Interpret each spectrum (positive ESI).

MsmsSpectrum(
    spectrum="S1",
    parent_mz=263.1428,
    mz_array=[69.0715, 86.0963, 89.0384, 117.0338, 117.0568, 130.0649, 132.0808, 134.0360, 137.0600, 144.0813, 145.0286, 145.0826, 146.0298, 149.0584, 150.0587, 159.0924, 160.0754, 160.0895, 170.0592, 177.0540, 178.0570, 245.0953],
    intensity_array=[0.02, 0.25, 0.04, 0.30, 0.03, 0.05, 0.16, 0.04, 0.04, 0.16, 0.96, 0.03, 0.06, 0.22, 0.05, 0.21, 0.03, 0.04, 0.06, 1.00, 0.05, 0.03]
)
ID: Ion formula C11H23N2O3S+; adduct and structure open. This scan alone may not settle the call. Much of the strong signal is not assigned to this ion. Retention time: 68 s.

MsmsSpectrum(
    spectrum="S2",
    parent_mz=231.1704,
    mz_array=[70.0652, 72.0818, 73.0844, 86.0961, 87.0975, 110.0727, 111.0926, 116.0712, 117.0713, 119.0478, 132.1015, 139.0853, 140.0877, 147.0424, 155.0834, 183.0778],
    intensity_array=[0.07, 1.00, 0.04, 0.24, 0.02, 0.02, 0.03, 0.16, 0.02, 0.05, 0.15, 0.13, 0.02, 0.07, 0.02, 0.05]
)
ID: Ion formula C11H23N2O3+; adduct and structure open. This scan alone may not settle the call. Retention time: 76 s.

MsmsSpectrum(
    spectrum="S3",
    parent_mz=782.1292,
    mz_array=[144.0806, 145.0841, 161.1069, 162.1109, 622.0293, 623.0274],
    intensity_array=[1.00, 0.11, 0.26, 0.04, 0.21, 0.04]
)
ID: Fragments with one fitting formula: 161.1069 C10H13N2+, 144.0806 C10H10N+. Formula: undetermined. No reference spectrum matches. Retention time: 78 s.

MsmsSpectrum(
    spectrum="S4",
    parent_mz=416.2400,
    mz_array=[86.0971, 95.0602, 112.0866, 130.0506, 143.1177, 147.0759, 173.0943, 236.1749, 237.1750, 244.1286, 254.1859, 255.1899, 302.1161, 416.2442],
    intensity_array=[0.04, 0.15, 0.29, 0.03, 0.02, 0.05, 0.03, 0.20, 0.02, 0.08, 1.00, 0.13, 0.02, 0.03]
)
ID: Likely formula C19H33N3O7 ([M+H]+, ion C19H34N3O7+). Retention time: 86 s.
Peak formulas, by exact mass: m/z 86.0971 C5H12N+ | m/z 95.0602 C5H7N2+ | m/z 112.0866 C5H10N3+ | m/z 147.0759 C5H11N2O3+ | m/z 236.1749 C13H22N3O+ | m/z 244.1286 C10H18N3O4+ | m/z 254.1859 C13H24N3O2+

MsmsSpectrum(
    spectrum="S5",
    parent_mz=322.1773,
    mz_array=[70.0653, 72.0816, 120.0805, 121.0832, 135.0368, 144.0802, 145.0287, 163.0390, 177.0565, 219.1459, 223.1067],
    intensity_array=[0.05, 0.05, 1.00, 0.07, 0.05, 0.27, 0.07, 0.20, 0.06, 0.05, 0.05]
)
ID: Tentative composition C16H24N3O4+. Retention time: 89 s.
Structure candidates for C16H23N3O4 [M+H]+, most likely first: Val-Phe-Gly, CC(C)C(N)C(=O)NC(Cc1ccccc1)C(=O)NCC(=O)O, p=0.29 | none of these, p=0.71
Peak formulas, by exact mass: m/z 70.0653 C4H8N+ | m/z 72.0816 C4H10N+ | m/z 120.0805 C8H10N+ | m/z 144.0802 C10H10N+ | m/z 145.0287 C9H5O2+ | m/z 163.0390 C9H7O3+ | m/z 223.1067 C11H15N2O3+

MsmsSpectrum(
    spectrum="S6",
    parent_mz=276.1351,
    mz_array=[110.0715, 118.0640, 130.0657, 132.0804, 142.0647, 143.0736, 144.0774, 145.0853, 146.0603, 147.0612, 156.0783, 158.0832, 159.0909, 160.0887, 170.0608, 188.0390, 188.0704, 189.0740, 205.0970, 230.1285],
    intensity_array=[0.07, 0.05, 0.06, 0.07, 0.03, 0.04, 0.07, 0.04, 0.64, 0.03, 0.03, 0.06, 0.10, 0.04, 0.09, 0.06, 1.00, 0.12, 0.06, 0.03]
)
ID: [M+H]+ of C14H17N3O3; probably Alanyl-tryptophan, CC(N)C(=O)NC(Cc1c[nH]c2ccccc12)C(=O)O or a near isomer. Class: Carboxylic acids and derivatives. Retention time: 104 s.
Structure candidates for C14H17N3O3 [M+H]+, most likely first: Alanyl-tryptophan, CC(N)C(=O)NC(Cc1c[nH]c2ccccc12)C(=O)O, p=0.71 | none of these, p=0.29
Peak formulas, by exact mass: m/z 110.0715 C5H8N3+ | m/z 130.0657 C9H8N+ | m/z 132.0804 C9H10N+ | m/z 144.0774 C5H10N3O2+ | m/z 146.0603 C9H8NO+ | m/z 159.0909 C10H11N2+ | m/z 170.0608 C11H8NO+ | m/z 188.0704 C11H10NO2+ | m/z 205.0970 C11H13N2O2+

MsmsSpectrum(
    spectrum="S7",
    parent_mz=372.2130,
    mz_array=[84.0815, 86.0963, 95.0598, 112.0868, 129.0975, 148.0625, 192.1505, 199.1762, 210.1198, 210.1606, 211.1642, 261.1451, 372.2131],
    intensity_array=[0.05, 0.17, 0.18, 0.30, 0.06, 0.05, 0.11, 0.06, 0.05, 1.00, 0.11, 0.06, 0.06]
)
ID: Likely formula C17H29N3O6 ([M+H]+, ion C17H30N3O6+). Retention time: 106 s.
Structure candidates for C17H29N3O6 [M+H]+, most likely first: CCCCCC(=O)NCCc1cncn1C1OC(CO)C(O)C(O)C1O (in silico), p=0.13 | none of these, p=0.87
Peak formulas, by exact mass: m/z 84.0815 C5H10N+ | m/z 86.0963 C5H12N+ | m/z 95.0598 C5H7N2+ | m/z 112.0868 C5H10N3+ | m/z 192.1505 C13H20O+• | m/z 210.1606 C11H20N3O+ | m/z 261.1451 C11H21N2O5+ | m/z 372.2131 precursor

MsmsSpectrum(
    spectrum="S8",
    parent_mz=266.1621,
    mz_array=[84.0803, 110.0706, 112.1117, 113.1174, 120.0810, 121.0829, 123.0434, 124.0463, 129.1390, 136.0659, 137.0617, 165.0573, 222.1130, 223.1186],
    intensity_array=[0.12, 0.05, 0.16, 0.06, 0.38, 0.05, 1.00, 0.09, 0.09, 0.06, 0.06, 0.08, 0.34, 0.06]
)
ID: Fragments with one fitting formula: 129.1390 C7H17N2+, 120.0810 C8H10N+, 112.1117 C7H14N+, 110.0706 C5H8N3+, 84.0803 C5H10N+. Possible markers: 120.0810 (phenylalanine immonium). Formula: undetermined. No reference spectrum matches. Retention time: 107 s.

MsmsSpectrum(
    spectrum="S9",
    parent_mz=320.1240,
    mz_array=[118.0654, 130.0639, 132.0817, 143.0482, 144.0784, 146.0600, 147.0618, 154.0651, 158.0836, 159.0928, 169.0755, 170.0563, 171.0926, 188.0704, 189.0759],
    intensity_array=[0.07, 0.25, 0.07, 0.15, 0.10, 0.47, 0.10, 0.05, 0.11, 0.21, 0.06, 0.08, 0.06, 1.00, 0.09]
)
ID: [M+H]+ of C15H17N3O5; a weak lead is aspartyltryptophan, NC(CC(=O)O)C(=O)NC(Cc1c[nH]c2ccccc12)C(=O)O or something close to it. Retention time: 115 s.
Structure candidates for C15H17N3O5 [M+H]+, most likely first: aspartyltryptophan, NC(CC(=O)O)C(=O)NC(Cc1c[nH]c2ccccc12)C(=O)O, p=0.62 | NC(CC(=O)NC(Cc1c[nH]c2ccccc12)C(=O)O)C(=O)O, p=0.04 | none of these, p=0.34
Peak formulas, by exact mass: m/z 118.0654 C8H8N+ | m/z 143.0482 C10H7O+ | m/z 146.0600 C9H8NO+ | m/z 154.0651 C11H8N+ | m/z 158.0836 C10H10N2+• | m/z 169.0755 C11H9N2+ | m/z 170.0563 C6H8N3O3+ | m/z 188.0704 C11H10NO2+

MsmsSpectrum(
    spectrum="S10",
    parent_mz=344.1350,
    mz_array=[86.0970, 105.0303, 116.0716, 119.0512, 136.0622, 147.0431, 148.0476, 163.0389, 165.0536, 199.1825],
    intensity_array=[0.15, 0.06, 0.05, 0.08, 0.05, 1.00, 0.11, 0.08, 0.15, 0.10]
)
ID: Fragments with one fitting formula: 86.0970 C5H12N+. Formula: undetermined. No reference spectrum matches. Retention time: 122 s.

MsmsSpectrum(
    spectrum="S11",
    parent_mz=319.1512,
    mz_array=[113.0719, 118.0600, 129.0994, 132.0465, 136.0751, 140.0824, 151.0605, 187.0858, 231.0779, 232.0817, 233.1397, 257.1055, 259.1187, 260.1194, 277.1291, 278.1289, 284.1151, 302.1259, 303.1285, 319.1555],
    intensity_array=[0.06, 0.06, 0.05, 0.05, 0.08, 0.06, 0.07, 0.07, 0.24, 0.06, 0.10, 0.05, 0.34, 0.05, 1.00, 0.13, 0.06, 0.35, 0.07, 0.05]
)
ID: Tentative composition C14H19N6O3+. Retention time: 124 s.
Peak formulas, by exact mass: m/z 136.0751 C8H10NO+ | m/z 140.0824 C6H10N3O+ | m/z 151.0605 C6H7N4O+ | m/z 187.0858 C11H11N2O+ | m/z 233.1397 C12H17N4O+ | m/z 259.1187 C13H15N4O2+ | m/z 277.1291 C13H17N4O3+ | m/z 284.1151 C14H14N5O2+

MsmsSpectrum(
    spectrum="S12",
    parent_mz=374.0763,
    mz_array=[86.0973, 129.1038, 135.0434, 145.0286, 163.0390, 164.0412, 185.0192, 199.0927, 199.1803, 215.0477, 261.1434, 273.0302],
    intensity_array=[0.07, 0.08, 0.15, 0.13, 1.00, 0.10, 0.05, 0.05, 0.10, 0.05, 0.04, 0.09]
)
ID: Formula: undetermined. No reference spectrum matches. Retention time: 136 s.

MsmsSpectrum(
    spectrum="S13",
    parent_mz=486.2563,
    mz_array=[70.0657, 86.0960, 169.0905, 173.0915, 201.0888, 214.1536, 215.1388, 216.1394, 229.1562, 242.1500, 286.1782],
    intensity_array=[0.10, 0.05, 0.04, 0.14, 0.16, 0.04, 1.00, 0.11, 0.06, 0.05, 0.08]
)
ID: Tentative composition C21H36N5O8+. This spectrum alone may not be enough to confirm it. Retention time: 153 s.
Peak formulas, by exact mass: m/z 70.0657 C4H8N+ | m/z 86.0960 C5H12N+ | m/z 173.0915 C7H13N2O3+ | m/z 201.0888 C11H11N3O+• | m/z 215.1388 C10H19N2O3+ | m/z 242.1500 C11H20N3O3+

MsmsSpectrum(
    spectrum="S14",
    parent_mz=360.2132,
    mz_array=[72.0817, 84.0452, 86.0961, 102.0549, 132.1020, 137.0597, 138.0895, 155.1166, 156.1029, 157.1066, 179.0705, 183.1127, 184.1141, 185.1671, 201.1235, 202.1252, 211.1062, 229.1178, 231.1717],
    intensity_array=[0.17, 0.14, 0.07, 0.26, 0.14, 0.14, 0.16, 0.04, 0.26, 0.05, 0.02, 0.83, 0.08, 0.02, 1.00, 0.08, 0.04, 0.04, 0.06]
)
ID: [M+H]+ of C16H29N3O6; a weak lead is Glu-Val-Leu, CC(C)CC(NC(=O)C(NC(=O)C(N)CCC(=O)O)C(C)C)C(=O)O or something close to it. Retention time: 160 s.
Structure candidates for C16H29N3O6 [M+H]+, most likely first: Glu-Val-Leu, CC(C)CC(NC(=O)C(NC(=O)C(N)CCC(=O)O)C(C)C)C(=O)O, p=0.32 | Glu-Val-Ile, CCC(C)C(NC(=O)C(NC(=O)C(N)CCC(=O)O)C(C)C)C(=O)O, p=0.11 | none of these, p=0.57
Peak formulas, by exact mass: m/z 84.0452 C4H6NO+ | m/z 86.0961 C5H12N+ | m/z 102.0549 C4H8NO2+ | m/z 132.1020 C6H14NO2+ | m/z 137.0597 C8H9O2+ | m/z 183.1127 C9H15N2O2+ | m/z 201.1235 C9H17N2O3+ | m/z 229.1178 C10H17N2O4+

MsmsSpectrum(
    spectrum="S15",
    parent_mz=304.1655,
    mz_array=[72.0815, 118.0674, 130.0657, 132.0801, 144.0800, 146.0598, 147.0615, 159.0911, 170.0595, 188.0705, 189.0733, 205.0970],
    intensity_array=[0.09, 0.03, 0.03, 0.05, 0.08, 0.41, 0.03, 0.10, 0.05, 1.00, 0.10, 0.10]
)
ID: [M+H]+ of C16H21N3O3; a weak lead is Val-trp, CC(C)C(N)C(=O)NC(Cc1c[nH]c2ccccc12)C(=O)O or something close to it. Retention time: 176 s.
Structure candidates for C16H21N3O3 [M+H]+, most likely first: Val-trp, CC(C)C(N)C(=O)NC(Cc1c[nH]c2ccccc12)C(=O)O, p=0.63 | 2-(2-aminopentanoylamino)-3-(1H-indol-3-yl)propanoic acid, CCCC(N)C(=O)NC(Cc1c[nH]c2ccccc12)C(=O)O, p=0.07 | tryptophylvaline, CC(C)C(NC(=O)C(N)Cc1c[nH]c2ccccc12)C(=O)O, p=0.04 | none of these, p=0.26
Peak formulas, by exact mass: m/z 72.0815 C4H10N+ | m/z 132.0801 C9H10N+ | m/z 144.0800 C10H10N+ | m/z 146.0598 C9H8NO+ | m/z 159.0911 C10H11N2+ | m/z 170.0595 C11H8NO+ | m/z 188.0705 C11H10NO2+ | m/z 205.0970 C11H13N2O2+

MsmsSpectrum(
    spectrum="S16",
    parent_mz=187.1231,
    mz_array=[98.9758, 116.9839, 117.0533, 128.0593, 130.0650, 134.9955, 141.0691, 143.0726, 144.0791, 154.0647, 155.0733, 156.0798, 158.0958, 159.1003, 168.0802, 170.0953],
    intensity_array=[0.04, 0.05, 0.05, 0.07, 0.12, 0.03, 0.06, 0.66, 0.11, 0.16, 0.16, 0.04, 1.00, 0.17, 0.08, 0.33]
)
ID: Tentatively Tetrahydroharman, CC1NCCc2c1[nH]c1ccccc21 (C12H14N2, [M+H]+). Retention time: 181 s.
Structure candidates for C12H14N2 [M+H]+, most likely first: Tetrahydroharman, CC1NCCc2c1[nH]c1ccccc21, p=0.62 | 1-methyl-2,3,4,5-tetrahydro-1H-pyrido[4,3-b]indole, CC1NCCc2[nH]c3ccccc3c21, p=0.06 | none of these, p=0.32
Peak formulas, by exact mass: m/z 130.0650 C9H8N+ | m/z 141.0691 C11H9+ | m/z 143.0726 C10H9N+• | m/z 155.0733 C11H9N+• | m/z 158.0958 C11H12N+

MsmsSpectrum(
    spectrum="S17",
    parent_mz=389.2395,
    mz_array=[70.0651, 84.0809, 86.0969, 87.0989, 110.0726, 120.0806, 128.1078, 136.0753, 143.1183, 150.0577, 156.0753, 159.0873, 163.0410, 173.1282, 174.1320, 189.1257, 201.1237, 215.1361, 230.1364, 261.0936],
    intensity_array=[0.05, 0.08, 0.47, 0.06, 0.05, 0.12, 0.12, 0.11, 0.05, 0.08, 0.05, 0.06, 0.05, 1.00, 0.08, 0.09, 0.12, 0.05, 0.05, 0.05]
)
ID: Tentative composition C17H33N4O6+. Retention time: 186 s.
Peak formulas, by exact mass: m/z 70.0651 C4H8N+ | m/z 84.0809 C5H10N+ | m/z 86.0969 C5H12N+ | m/z 120.0806 C8H10N+ | m/z 128.1078 C7H14NO+ | m/z 136.0753 C8H10NO+ | m/z 143.1183 C7H15N2O+ | m/z 159.0873 C5H11N4O2+ | m/z 173.1282 C8H17N2O2+ | m/z 201.1237 C9H17N2O3+

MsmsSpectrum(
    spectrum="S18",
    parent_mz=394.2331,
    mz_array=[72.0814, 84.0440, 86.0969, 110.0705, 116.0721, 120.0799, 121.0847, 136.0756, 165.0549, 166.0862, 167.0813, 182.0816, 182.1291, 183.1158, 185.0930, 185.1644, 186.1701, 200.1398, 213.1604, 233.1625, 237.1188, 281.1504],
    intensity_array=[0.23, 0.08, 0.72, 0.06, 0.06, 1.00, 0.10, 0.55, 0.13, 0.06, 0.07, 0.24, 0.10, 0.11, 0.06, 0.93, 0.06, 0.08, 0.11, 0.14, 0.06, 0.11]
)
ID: [M+H]+ of C20H31N3O5; a weak lead is Val-Ile-Tyr, CCC(C)C(NC(=O)C(N)C(C)C)C(=O)NC(Cc1ccc(O)cc1)C(=O)O or something close to it. Retention time: 187 s.
Peak formulas, by exact mass: m/z 72.0814 C4H10N+ | m/z 84.0440 C4H6NO+ | m/z 86.0969 C5H12N+ | m/z 110.0705 C5H8N3+ | m/z 120.0799 C8H10N+ | m/z 136.0756 C8H10NO+ | m/z 165.0549 C9H9O3+ | m/z 166.0862 C9H12NO2+ | m/z 167.0813 C8H11N2O2+ | m/z 182.0816 C9H12NO3+ | m/z 182.1291 C9H16N3O+ | m/z 183.1158 C14H15+ | m/z 185.1644 C10H21N2O+ | m/z 200.1398 C9H18N3O2+ | m/z 213.1604 C11H21N2O2+ | m/z 281.1504 C14H21N2O4+

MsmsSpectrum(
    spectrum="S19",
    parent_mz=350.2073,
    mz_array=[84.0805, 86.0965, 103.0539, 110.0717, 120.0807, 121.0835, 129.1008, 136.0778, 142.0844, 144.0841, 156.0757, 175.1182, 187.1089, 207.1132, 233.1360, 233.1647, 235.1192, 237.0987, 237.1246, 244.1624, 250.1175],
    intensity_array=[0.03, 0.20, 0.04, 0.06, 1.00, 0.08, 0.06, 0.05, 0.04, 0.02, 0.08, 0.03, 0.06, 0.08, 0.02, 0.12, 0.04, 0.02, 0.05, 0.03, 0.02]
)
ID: Likely formula C18H27N3O4 ([M+H]+, ion C18H28N3O4+). Retention time: 189 s.
Structure candidates for C18H27N3O4 [M+H]+, most likely first: Phe-Leu-Ala, CC(C)CC(NC(=O)C(N)Cc1ccccc1)C(=O)NC(C)C(=O)O, p=0.14 | Phe-Ala-Ile, CCC(C)C(NC(=O)C(C)NC(=O)C(N)Cc1ccccc1)C(=O)O, p=0.07 | Phe-Ile-Ala, CCC(C)C(NC(=O)C(N)Cc1ccccc1)C(=O)NC(C)C(=O)O, p=0.06 | none of these, p=0.73
Peak formulas, by exact mass: m/z 86.0965 C5H12N+ | m/z 110.0717 C5H8N3+ | m/z 120.0807 C8H10N+ | m/z 207.1132 C11H15N2O2+ | m/z 233.1647 C14H21N2O+

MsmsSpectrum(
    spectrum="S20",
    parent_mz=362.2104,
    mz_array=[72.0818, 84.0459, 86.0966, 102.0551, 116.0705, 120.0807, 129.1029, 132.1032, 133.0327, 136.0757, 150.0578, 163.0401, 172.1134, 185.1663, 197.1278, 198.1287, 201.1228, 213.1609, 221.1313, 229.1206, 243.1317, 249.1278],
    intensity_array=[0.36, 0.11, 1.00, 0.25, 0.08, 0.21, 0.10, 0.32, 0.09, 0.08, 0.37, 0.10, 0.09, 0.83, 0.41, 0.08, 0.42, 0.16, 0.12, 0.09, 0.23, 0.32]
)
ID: Fragments with one fitting formula: 136.0757 C8H10NO+, 120.0807 C8H10N+, 116.0705 C5H10NO2+, 102.0551 C4H8NO2+, 86.0966 C5H12N+. Possible markers: 120.0807 (phenylalanine immonium), 86.0966 (leucine or isoleucine immonium). Formula: undetermined. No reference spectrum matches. Retention time: 191 s.

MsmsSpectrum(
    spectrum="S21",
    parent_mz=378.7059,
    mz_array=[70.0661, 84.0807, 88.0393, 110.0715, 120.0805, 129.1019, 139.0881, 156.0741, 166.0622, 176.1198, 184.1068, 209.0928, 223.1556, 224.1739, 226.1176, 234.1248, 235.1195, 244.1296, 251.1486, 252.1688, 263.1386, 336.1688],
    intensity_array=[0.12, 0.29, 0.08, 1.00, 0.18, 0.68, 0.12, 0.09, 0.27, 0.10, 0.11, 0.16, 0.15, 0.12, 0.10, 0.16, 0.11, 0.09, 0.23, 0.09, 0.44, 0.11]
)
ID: Fragments with one fitting formula: 129.1019 C6H13N2O+, 120.0805 C8H10N+, 110.0715 C5H8N3+, 88.0393 C3H6NO2+, 84.0807 C5H10N+. Possible markers: 120.0805 (phenylalanine immonium), 110.0715 (histidine immonium), 84.0807 (lysine or pipecolate immonium). Formula: undetermined. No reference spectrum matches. Retention time: 194 s.

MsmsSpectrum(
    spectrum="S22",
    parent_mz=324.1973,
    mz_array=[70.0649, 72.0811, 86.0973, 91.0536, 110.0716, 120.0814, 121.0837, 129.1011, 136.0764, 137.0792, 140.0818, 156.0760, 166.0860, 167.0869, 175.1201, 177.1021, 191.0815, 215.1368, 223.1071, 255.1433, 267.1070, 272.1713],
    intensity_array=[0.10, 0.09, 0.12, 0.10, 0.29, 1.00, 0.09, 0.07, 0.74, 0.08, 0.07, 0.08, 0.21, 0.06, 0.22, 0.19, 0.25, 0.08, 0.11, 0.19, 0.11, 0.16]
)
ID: Fragments with one fitting formula: 91.0536 C7H7+, 72.0811 C4H10N+, 70.0649 C4H8N+. Formula: undetermined. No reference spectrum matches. Retention time: 194 s.

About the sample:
Source given for the study: food metagenome
Acquired on: maXis
Study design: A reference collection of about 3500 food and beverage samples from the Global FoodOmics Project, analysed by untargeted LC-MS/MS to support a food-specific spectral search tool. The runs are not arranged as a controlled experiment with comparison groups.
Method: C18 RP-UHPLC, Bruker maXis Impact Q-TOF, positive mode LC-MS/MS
Extract: ethanol
Material: food and beverage
Title: Global Foodomics dataset 3500
Tags: food
